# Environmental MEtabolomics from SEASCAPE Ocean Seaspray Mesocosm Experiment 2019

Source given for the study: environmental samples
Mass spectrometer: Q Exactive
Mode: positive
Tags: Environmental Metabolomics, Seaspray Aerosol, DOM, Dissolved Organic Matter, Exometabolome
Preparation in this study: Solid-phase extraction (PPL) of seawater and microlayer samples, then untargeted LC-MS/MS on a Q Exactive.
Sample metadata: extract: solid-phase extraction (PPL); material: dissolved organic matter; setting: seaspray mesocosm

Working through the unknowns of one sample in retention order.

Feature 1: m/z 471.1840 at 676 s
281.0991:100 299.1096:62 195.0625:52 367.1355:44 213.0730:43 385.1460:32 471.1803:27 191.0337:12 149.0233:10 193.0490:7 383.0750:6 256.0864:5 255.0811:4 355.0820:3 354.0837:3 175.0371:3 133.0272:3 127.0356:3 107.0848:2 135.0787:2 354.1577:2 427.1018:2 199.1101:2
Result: [M+Na]+ of C20H32O11, probably CC(O)CC(=O)OC(C)CC(=O)OC(C)CC(=O)OC(C)CC(=O)OC(C)CC(=O)O. Class: Carboxylic acids and derivatives. Estimated probability 0.77.
Ranked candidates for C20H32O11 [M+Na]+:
CC(O)CC(=O)OC(C)CC(=O)OC(C)CC(=O)OC(C)CC(=O)OC(C)CC(=O)O, p=77%
other, p=23%
Peak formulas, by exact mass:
471.1803: C20H32NaO11+ precursor
385.1460: C16H26NaO9+ loss of C4H6O2
367.1355: C16H24NaO8+
299.1096: C12H20NaO7+
281.0991: C12H18NaO6+
213.0730: C8H14NaO5+
195.0625: C8H12NaO4+
193.0490: C10H9O4+
191.0337: C10H7O4+
149.0233: C8H5O3+

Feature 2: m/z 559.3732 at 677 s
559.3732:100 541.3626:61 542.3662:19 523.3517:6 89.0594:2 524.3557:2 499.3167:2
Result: Ion formula probably C32H51N2O6+. Estimated probability 0.57.
Ranked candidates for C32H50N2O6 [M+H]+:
CC1CC(C)CC(C)C(O)C(C#N)=CC=CCC(C2CCCC2C(=O)N2CCOCC2)OC(=O)CC(O)C(C)C1, p=12%
CC1(C)CC(C(CC(=O)O)NC(=O)CON=C2C=C3CCC4C(CCC5(C)C4CCC5(C)O)C3(C)CC2)CCO1, p=4%
other, p=84%
Peak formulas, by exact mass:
559.3732: C32H51N2O6+ precursor
541.3626: C32H49N2O5+ loss of H2O
523.3517: C32H47N2O4+ loss of 2 H2O

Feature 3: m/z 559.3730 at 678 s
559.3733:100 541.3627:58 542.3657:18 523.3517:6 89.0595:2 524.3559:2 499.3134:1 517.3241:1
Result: Ion formula probably C32H51N2O6+. Estimated probability 0.57.
Ranked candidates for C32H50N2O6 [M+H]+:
CC1CC(C)CC(C)C(O)C(C#N)=CC=CCC(C2CCCC2C(=O)N2CCOCC2)OC(=O)CC(O)C(C)C1, p=12%
CC1(C)CC(C(CC(=O)O)NC(=O)CON=C2C=C3CCC4C(CCC5(C)C4CCC5(C)O)C3(C)CC2)CCO1, p=4%
other, p=84%
Peak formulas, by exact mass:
559.3733: C32H51N2O6+ precursor
541.3627: C32H49N2O5+ loss of H2O
523.3517: C32H47N2O4+ loss of 2 H2O

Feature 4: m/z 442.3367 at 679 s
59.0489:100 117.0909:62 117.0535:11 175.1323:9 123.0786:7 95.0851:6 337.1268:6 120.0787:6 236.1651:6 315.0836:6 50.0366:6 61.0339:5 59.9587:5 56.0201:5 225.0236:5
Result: [M+NH4]+ of C21H44O8, probably PPG (7), CC(O)COC(C)COC(C)COC(C)COC(C)COC(C)COC(C)CO. Class: Organooxygen compounds. Estimated probability 0.81.
Ranked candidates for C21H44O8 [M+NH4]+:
PPG (7), CC(O)COC(C)COC(C)COC(C)COC(C)COC(C)COC(C)CO, p=81%
CC(O)COCC(C)OCC(C)OCC(C)OCC(C)OCC(C)OCC(C)O, p=3%
other, p=16%
Peak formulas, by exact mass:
175.1323: C9H19O3+
117.0909: C6H13O2+
117.0535: C5H9O3+
95.0851: C7H11+
59.0489: C3H7O+

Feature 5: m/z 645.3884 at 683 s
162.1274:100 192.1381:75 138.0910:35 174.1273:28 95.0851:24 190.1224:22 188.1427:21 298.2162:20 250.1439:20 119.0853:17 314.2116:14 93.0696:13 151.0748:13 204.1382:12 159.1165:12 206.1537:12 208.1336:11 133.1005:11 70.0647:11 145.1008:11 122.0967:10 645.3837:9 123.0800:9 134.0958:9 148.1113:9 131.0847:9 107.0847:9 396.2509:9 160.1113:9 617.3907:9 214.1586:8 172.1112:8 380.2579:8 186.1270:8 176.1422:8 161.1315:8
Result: Fragments with one fitting formula: 174.1273 C12H16N+, 172.1112 C12H14N+, 162.1274 C11H16N+, 160.1113 C11H14N+, 159.1165 C12H15+, 148.1113 C10H14N+, 145.1008 C11H13+, 138.0910 C8H12NO+, 134.0958 C9H12N+, 133.1005 C10H13+, 131.0847 C10H11+, 123.0800 C8H11O+, 122.0967 C8H12N+, 119.0853 C9H11+, 107.0847 C8H11+, 95.0851 C7H11+, 93.0696 C7H9+, 70.0647 C4H8N+. Ranked ion formulas (unconfirmed): C39H53N2O6+ (score 0.37, explains 96%). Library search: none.

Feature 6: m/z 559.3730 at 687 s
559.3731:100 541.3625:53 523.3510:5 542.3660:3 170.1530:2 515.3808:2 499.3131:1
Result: Ion formula probably C32H51N2O6+. Estimated probability 0.57.
Ranked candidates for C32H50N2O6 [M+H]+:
CC1CC(C)CC(C)C(O)C(C#N)=CC=CCC(C2CCCC2C(=O)N2CCOCC2)OC(=O)CC(O)C(C)C1, p=12%
CC1(C)CC(C(CC(=O)O)NC(=O)CON=C2C=C3CCC4C(CCC5(C)C4CCC5(C)O)C3(C)CC2)CCO1, p=4%
other, p=84%
Peak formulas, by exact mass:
559.3731: C32H51N2O6+ precursor
541.3625: C32H49N2O5+ loss of H2O
523.3510: C32H47N2O4+ loss of 2 H2O

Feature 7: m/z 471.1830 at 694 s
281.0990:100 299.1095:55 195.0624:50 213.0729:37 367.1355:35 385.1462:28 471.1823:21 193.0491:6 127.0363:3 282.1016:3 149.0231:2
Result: [M+Na]+ of C20H32O11, probably CC(O)CC(=O)OC(C)CC(=O)OC(C)CC(=O)OC(C)CC(=O)OC(C)CC(=O)O. Class: Carboxylic acids and derivatives. Estimated probability 0.78.
Ranked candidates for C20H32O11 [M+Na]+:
CC(O)CC(=O)OC(C)CC(=O)OC(C)CC(=O)OC(C)CC(=O)OC(C)CC(=O)O, p=78%
other, p=22%
Peak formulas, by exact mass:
471.1823: C20H32NaO11+ precursor
385.1462: C16H26NaO9+ loss of C4H6O2
367.1355: C16H24NaO8+
299.1095: C12H20NaO7+
281.0990: C12H18NaO6+
213.0729: C8H14NaO5+
195.0624: C8H12NaO4+
193.0491: C10H9O4+

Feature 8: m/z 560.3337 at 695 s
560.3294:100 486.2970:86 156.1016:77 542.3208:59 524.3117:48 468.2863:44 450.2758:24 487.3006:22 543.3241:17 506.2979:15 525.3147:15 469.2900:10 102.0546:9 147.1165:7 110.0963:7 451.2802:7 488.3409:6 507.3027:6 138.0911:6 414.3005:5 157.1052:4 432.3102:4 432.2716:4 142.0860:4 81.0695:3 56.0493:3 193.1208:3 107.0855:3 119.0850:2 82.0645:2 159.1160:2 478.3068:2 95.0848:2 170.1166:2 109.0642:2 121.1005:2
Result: Precursor loses 2 H2O to 524.3117. Fragments with one fitting formula: 156.1016 C8H14NO2+, 147.1165 C11H15+, 138.0911 C8H12NO+, 110.0963 C7H12N+, 102.0546 C4H8NO2+. No confident formula. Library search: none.

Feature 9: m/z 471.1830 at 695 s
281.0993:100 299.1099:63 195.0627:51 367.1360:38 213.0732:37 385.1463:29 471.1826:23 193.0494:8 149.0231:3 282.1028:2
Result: [M+Na]+ of C20H32O11, probably CC(O)CC(=O)OC(C)CC(=O)OC(C)CC(=O)OC(C)CC(=O)OC(C)CC(=O)O. Class: Carboxylic acids and derivatives. Estimated probability 0.78.
Ranked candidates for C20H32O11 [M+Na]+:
CC(O)CC(=O)OC(C)CC(=O)OC(C)CC(=O)OC(C)CC(=O)OC(C)CC(=O)O, p=78%
other, p=22%
Peak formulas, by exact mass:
471.1826: C20H32NaO11+ precursor
385.1463: C16H26NaO9+ loss of C4H6O2
367.1360: C16H24NaO8+
299.1099: C12H20NaO7+
281.0993: C12H18NaO6+
213.0732: C8H14NaO5+
195.0627: C8H12NaO4+
193.0494: C10H9O4+

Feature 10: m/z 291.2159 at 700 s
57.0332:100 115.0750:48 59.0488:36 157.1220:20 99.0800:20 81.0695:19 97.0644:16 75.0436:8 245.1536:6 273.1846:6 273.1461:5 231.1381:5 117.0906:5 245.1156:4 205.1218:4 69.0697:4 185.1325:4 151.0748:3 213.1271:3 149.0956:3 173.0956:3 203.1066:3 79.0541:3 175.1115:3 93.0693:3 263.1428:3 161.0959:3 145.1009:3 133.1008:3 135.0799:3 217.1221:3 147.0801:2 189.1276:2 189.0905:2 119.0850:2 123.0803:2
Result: Tentatively C=CCOCC(C)OCC(C)OCC(C)OCC(C)O or a related isomer (C15H30O5, [M+H]+). Estimated probability 0.51.
Ranked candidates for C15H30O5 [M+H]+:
C=CCOCC(C)OCC(C)OCC(C)OCC(C)O, p=40%
2-[2-[2-(2-prop-2-enoxypropoxy)propoxy]propoxy]propan-1-ol, C=CCOC(C)COC(C)COC(C)COC(C)CO, p=18%
other, p=42%
Peak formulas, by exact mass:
157.1220: C9H17O2+
117.0906: C6H13O2+
115.0750: C6H11O2+
99.0800: C6H11O+
97.0644: C6H9O+
81.0695: C6H9+
75.0436: C3H7O2+
59.0488: C3H7O+
57.0332: C3H5O+

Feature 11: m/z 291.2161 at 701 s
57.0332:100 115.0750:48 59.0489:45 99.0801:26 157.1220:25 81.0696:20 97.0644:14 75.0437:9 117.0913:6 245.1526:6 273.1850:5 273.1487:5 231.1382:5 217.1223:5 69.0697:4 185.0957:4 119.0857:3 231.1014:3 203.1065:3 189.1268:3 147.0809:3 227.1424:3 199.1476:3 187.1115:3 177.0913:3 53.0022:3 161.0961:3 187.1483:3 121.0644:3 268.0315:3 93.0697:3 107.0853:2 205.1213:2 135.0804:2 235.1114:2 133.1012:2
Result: Tentatively C=CCOCC(C)OCC(C)OCC(C)OCC(C)O or a related isomer (C15H30O5, [M+H]+). Estimated probability 0.51.
Ranked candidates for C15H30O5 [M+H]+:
C=CCOCC(C)OCC(C)OCC(C)OCC(C)O, p=40%
2-[2-[2-(2-prop-2-enoxypropoxy)propoxy]propoxy]propan-1-ol, C=CCOC(C)COC(C)COC(C)COC(C)CO, p=18%
other, p=42%
Peak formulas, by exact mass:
157.1220: C9H17O2+
117.0913: C6H13O2+
115.0750: C6H11O2+
99.0801: C6H11O+
97.0644: C6H9O+
81.0696: C6H9+
75.0437: C3H7O2+
59.0489: C3H7O+
57.0332: C3H5O+

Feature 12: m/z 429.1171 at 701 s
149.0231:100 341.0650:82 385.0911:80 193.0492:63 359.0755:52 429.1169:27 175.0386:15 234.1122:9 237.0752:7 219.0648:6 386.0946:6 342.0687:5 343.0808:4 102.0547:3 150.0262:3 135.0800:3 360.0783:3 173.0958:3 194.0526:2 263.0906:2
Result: C22H21O9+; most likely C22H20O9 as [M+H]+. No structure assigned. Class: Carboxylic acids and derivatives. Estimated probability 0.85.
Ranked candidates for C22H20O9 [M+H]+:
O=C1OCCOCCOC(=O)c2cccc(c2)C(=O)OCCOC(=O)c2cccc1c2, p=27%
O=C1OCCOCCOC(=O)c2ccc(cc2)C(=O)OCCOC(=O)c2ccc1cc2, p=27%
other, p=46%
Peak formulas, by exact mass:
429.1169: C22H21O9+ precursor
385.0911: C20H17O8+ loss of C2H4O
359.0755: C18H15O8+ loss of C4H6O
341.0650: C18H13O7+ loss of C4H8O2
237.0752: C12H13O5+
219.0648: C12H11O4+
193.0492: C10H9O4+
175.0386: C10H7O3+
149.0231: C8H5O3+

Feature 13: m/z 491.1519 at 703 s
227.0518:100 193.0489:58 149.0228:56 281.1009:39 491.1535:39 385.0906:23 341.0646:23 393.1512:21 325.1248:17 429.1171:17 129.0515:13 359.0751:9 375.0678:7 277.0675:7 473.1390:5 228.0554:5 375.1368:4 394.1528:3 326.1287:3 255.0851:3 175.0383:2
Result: C22H28NaO11+; most likely C22H28O11 as [M+Na]+. No structure assigned. This ion alone may not settle the call. Estimated probability 0.79.
Peak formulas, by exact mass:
491.1535: C22H28NaO11+ precursor
393.1512: C18H26NaO8+ loss of C4H2O3
385.0906: C20H17O8+
375.0678: C16H16NaO9+
325.1248: C14H22NaO7+
281.1009: C14H17O6+
277.0675: C12H14NaO6+
227.0518: C8H12NaO6+
193.0489: C10H9O4+
149.0228: C8H5O3+
129.0515: C4H10NaO3+

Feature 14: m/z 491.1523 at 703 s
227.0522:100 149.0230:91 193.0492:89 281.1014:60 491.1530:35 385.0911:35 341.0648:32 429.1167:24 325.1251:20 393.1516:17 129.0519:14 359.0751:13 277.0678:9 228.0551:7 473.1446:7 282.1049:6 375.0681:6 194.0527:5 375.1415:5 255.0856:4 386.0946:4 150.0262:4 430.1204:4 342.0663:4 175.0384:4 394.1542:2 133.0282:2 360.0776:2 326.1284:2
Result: C22H28NaO11+; most likely C22H28O11 as [M+Na]+. No structure assigned. This ion alone may not settle the call. Estimated probability 0.79.
Peak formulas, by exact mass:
491.1530: C22H28NaO11+ precursor
393.1516: C18H26NaO8+ loss of C4H2O3
385.0911: C20H17O8+
375.1415: C18H24NaO7+
375.0681: C16H16NaO9+
325.1251: C14H22NaO7+
281.1014: C14H17O6+
277.0678: C12H14NaO6+
255.0856: C12H15O6+
227.0522: C8H12NaO6+
193.0492: C10H9O4+
149.0230: C8H5O3+
129.0519: C4H10NaO3+

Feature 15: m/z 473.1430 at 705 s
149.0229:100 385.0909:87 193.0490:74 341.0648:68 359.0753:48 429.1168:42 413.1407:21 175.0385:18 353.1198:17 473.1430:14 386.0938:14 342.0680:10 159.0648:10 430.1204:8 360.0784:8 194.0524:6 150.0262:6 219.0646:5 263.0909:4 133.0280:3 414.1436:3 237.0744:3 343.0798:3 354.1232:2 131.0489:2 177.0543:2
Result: Tentatively O=C1OCCOCCOC(=O)c2cccc(c2)C(=O)OCCOCCOC(=O)c2cccc1c2 or a related isomer (C24H24O10, [M+H]+). Class: Carboxylic acids and derivatives. Estimated probability 0.52.
Ranked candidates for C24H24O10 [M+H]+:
O=C1OCCOCCOC(=O)c2ccc(cc2)C(=O)OCCOCCOC(=O)c2ccc1cc2, p=30%
O=C1OCCOCCOC(=O)c2cccc(c2)C(=O)OCCOCCOC(=O)c2cccc1c2, p=10%
O=C1OCCOCCOC(=O)c2ccccc2C(=O)OCCOCCOC(=O)c2ccccc21, p=5%
other, p=55%
Peak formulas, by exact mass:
473.1430: C24H25O10+ precursor
429.1168: C22H21O9+ loss of C2H4O
385.0909: C20H17O8+ loss of C4H8O2
359.0753: C18H15O8+
341.0648: C18H13O7+
263.0909: C14H15O5+
219.0646: C12H11O4+
193.0490: C10H9O4+
175.0385: C10H7O3+
159.0648: C7H11O4+
149.0229: C8H5O3+

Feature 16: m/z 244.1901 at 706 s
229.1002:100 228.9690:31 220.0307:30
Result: Ion formula C13H26NO3+; adduct and structure open. This scan alone may not settle the call.
